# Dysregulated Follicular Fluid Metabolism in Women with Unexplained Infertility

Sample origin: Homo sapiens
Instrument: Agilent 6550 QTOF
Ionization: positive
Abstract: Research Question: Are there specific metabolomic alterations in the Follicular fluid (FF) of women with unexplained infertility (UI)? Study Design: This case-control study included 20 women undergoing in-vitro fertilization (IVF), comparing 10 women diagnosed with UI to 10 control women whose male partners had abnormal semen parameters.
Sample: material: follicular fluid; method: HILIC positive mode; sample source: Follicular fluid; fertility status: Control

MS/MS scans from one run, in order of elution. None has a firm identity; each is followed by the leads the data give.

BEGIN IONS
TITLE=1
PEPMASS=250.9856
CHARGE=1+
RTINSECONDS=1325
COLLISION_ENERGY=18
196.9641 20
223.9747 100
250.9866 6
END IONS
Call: Likely inorganic or metal-containing ion. A better scan would help confirm this.

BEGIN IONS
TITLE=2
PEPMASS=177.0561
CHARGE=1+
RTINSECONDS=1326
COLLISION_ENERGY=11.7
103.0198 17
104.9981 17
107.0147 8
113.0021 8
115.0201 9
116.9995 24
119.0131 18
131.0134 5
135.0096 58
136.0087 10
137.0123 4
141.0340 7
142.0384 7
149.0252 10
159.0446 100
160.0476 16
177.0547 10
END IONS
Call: Likely aluminium adduct ion: AlC5H12NO4+.

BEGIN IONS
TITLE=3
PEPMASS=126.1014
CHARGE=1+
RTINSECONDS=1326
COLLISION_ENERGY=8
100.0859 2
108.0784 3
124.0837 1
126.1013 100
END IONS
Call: Ion formula probably C6H12N3+.

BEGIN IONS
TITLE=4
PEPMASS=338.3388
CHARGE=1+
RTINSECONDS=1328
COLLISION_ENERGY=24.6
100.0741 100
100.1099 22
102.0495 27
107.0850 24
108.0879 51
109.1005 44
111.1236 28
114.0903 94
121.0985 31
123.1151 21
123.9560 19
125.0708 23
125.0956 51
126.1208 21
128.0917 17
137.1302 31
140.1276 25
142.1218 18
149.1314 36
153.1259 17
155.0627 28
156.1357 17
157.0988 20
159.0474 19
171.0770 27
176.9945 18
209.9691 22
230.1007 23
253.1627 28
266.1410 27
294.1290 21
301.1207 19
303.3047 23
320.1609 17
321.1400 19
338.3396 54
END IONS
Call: Ion formula probably C22H44NO+. A better scan would help confirm this. Some main peaks are unassigned, so the spectrum may be mixed.

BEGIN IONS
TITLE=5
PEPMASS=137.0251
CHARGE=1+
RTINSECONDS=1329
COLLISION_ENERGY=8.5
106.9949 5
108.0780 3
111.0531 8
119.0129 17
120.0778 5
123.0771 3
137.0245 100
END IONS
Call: Ion formula probably C4H9O3S+. A better scan would help confirm this.

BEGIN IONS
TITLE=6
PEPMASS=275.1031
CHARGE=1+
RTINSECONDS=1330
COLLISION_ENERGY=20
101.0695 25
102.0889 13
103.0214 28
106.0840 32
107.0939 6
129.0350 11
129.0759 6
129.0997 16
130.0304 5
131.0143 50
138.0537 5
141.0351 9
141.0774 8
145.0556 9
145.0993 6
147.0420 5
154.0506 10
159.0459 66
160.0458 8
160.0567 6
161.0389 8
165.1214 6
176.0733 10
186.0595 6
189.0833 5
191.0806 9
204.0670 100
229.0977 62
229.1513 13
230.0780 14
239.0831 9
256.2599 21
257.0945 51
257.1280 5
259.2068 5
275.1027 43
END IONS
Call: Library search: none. Formula candidates: C11H19N2O4S+ 0.48. Precursor loses CH2O2 to 229.0977. Fragments with one fitting formula: 145.0993 C11H13+, 101.0695 C4H9N2O+.

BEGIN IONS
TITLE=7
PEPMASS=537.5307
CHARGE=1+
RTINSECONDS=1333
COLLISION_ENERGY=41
281.2916 11 C18H37N2+
282.2770 100 C18H36NO+
283.2801 11
END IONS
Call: Tentatively N-[2-(hexadecanoylamino)ethyl]hexadecanamide, CCCCCCCCCCCCCCCC(=O)NCCNC(=O)CCCCCCCCCCCCCCC or a related isomer (C34H68N2O2, [M+H]+).
Chance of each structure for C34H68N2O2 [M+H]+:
  N-[2-(hexadecanoylamino)ethyl]hexadecanamide, CCCCCCCCCCCCCCCC(=O)NCCNC(=O)CCCCCCCCCCCCCCC (0.50)
  other (0.50)

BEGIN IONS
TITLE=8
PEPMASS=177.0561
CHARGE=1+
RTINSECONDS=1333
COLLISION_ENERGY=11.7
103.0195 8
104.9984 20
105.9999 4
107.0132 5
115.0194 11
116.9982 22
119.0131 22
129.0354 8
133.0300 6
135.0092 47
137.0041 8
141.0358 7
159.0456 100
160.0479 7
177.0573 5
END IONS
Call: Likely aluminium adduct ion: AlC5H12NO4+.

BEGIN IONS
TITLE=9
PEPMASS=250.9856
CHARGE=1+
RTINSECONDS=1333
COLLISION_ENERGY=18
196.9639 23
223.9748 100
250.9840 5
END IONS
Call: Likely inorganic or metal-containing ion.

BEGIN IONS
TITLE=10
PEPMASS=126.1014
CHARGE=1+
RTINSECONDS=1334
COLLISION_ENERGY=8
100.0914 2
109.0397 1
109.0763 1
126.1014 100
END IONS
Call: Composition C6H12N3+; not identified further. A better scan would help confirm this.

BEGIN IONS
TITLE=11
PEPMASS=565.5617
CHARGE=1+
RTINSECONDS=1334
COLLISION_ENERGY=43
281.2935 5
282.2767 100 C18H36NO+
283.2807 9
309.3247 7
310.3076 99 C20H40NO+
311.3104 6
END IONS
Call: [M+H]+ of C36H72N2O2; probably N-[2-(hexadecanoylamino)ethyl]octadecanamide, CCCCCCCCCCCCCCCCCC(=O)NCCNC(=O)CCCCCCCCCCCCCCC or a near isomer.
Chance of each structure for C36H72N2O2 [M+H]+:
  N-[2-(hexadecanoylamino)ethyl]octadecanamide, CCCCCCCCCCCCCCCCCC(=O)NCCNC(=O)CCCCCCCCCCCCCCC (0.71)
  other (0.29)

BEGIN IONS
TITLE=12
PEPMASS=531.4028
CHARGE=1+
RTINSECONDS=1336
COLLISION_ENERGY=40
104.0608 6
104.9986 100 C3H5O2S+
105.0692 5 C8H9+
111.1113 4
112.0387 6
115.0192 8 C5H7OS+
119.0838 6 C9H11+
121.0644 12 C8H9O+
123.1156 4 C9H15+
143.0152 12 C6H7O2S+
143.0783 5
147.0758 5
224.0134 4
233.1911 7 C13H29OS+
390.1657 5
433.2808 5
END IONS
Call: Ion formula probably C30H59O5S+. The call may need more than this one scan.
Chance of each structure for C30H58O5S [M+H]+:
  Didodecyl 3,3'-sulphinylbispropionate, CCCCCCCCCCCCOC(=O)CC[S+]([O-])CCC(=O)OCCCCCCCCCCCC (0.16)
  CCCCCCCCCCCCOC(=O)CCSCC(O)C(=O)OCCCCCCCCCCCC (0.05)
  CCCCCCCCCCCCOC(=O)CCSCCC(=O)OCCCCCCCCCCCCO (in silico) (0.03)
  other (0.76)

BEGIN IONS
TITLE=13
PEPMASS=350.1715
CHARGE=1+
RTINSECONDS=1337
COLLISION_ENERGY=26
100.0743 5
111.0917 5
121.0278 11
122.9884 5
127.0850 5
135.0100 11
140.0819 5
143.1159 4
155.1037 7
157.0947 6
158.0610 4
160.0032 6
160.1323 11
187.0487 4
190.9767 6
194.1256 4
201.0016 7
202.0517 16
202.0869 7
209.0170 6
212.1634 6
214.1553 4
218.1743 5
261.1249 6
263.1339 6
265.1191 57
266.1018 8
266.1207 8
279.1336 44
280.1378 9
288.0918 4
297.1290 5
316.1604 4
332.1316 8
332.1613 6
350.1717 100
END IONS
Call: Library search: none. Formula candidates: C14H28N3O5S+ 0.53. Top candidate: [M+H]+ of C14H27N3O5S. Under C14H28N3O5S+: assigned ions: 332.1613 C14H26N3O4S+, 279.1336 C11H23N2O4S+, 265.1191 C10H21N2O4S+, 261.1249 C11H21N2O3S+, 202.0869 C9H16NO2S+, 202.0517 C8H12NO3S+, 187.0487 C10H7N2O2+, 160.1323 C8H18NO2+, 158.0610 C7H12NOS+, 157.0947 C7H13N2O2+, 143.1159 C7H15N2O+, 135.0100 C4H7O3S+, 127.0850 C6H11N2O+, 121.0278 C7H5O2+, 100.0743 C5H10NO+. Precursor loses H2O to 332.1613.

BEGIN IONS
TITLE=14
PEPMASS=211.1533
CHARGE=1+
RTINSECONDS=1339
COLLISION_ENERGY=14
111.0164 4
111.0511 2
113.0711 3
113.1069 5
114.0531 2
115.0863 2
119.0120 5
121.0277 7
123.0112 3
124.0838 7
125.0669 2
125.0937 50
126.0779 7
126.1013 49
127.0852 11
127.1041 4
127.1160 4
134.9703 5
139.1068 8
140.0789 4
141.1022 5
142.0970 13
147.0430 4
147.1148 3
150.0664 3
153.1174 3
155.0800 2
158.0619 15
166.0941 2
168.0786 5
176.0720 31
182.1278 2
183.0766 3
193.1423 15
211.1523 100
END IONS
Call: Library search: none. No confident formula. Precursor loses H2O to 193.1423. Fragments with one fitting formula: 127.0852 C6H11N2O+, 126.1013 C6H12N3+.

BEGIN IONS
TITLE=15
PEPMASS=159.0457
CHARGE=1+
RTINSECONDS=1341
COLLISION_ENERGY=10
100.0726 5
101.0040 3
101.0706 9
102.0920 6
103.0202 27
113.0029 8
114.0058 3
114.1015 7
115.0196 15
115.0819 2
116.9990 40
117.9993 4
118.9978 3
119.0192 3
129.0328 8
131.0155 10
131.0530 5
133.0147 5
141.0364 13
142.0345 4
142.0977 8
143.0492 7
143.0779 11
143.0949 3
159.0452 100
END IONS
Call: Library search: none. No confident formula. Precursor loses C2H4 to 131.0155, C3H6 to 116.9990, C2H6O to 113.0029.

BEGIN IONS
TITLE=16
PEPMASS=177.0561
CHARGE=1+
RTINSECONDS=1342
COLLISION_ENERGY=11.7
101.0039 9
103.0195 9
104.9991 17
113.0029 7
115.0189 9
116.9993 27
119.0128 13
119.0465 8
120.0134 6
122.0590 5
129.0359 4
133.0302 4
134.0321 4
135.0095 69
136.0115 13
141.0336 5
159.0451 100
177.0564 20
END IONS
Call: Likely aluminium adduct ion: AlC5H12NO4+.
